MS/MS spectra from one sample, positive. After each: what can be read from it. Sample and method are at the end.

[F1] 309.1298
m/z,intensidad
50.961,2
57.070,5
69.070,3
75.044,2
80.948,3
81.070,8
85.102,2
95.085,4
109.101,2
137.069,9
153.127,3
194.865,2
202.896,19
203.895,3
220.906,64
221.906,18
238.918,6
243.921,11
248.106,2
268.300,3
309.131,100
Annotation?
Ion formula probably C12H17N6O4+. The call may need more than this one scan. Much of the strong signal is not assigned to this ion. tR 6.8 min.

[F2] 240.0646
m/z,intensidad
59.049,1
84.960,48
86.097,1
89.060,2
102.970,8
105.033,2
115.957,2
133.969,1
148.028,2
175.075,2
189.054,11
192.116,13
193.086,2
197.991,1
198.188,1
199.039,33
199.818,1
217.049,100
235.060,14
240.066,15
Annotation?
Likely calcium adduct ion: CaC8H14N3O3+. tR 6.9 min.

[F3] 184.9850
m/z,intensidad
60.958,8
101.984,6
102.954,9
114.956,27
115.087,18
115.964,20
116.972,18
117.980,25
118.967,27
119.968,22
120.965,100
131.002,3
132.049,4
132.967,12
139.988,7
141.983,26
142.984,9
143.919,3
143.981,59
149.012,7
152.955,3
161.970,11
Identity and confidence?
Likely inorganic or metal-containing ion. tR 6.7 min.

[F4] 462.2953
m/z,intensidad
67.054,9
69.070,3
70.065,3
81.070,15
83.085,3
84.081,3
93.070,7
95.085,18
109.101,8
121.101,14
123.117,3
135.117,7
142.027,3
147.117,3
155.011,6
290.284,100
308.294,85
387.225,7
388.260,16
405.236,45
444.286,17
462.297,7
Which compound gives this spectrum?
Likely the lipid LPE O-18:3 (C23H44NO6P, [M+H]+). tR 6.9 min.
Peak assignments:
  67.054 C5H7+
  81.070 C6H9+
  93.070 C7H9+
  95.085 C7H11+
  109.101 C8H13+
  121.101 C9H13+
  135.117 C10H15+
  155.011 C3H8O5P+
  290.284 C20H36N+
  308.294 C20H38NO+
  388.260 C20H39NO4P+ loss of C3H6O2
  444.286 C23H43NO5P+ loss of H2O
  462.297 C23H45NO6P+ (precursor)

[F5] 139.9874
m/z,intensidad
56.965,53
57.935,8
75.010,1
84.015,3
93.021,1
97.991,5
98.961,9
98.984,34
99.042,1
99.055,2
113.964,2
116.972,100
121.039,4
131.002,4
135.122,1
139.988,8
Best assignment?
Likely inorganic or metal-containing ion. tR 6.7 min.

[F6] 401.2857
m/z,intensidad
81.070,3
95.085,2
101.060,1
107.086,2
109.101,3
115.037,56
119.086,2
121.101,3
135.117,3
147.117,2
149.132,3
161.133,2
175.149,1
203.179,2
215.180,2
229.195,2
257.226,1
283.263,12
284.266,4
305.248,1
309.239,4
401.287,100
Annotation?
Ion formula probably C20H42NaO6+. tR 6.8 min.
Peak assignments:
  81.070 C6H9+
  95.085 C7H11+
  109.101 C8H13+
  115.037 C3H8NaO3+
  121.101 C9H13+
  135.117 C10H15+
  149.132 C11H17+
  283.263 C18H35O2+
  401.287 C20H42NaO6+ (precursor)

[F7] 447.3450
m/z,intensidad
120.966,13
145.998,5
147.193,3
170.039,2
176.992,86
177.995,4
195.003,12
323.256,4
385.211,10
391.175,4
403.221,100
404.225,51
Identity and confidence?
Composition C28H47O4+; not identified further. This scan alone may not settle the call. Much of the strong signal is not assigned to this ion. tR 6.7 min.

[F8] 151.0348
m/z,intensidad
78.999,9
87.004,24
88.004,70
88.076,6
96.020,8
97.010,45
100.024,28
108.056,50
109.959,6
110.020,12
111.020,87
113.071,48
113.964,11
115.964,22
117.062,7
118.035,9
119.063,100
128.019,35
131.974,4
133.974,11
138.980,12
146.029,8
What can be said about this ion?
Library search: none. No confident formula. tR 6.9 min.

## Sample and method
Organism or sample type: Pan troglodytes
MS platform: Q Exactive
Preparation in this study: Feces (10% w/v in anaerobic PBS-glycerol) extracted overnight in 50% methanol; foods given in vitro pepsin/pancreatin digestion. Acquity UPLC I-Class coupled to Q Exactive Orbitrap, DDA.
Method: LC-MS/MS, Q Exactive, DDA
Extract: 50% methanol
Material: feces
Study: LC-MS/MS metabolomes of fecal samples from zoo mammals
Tags: Feces
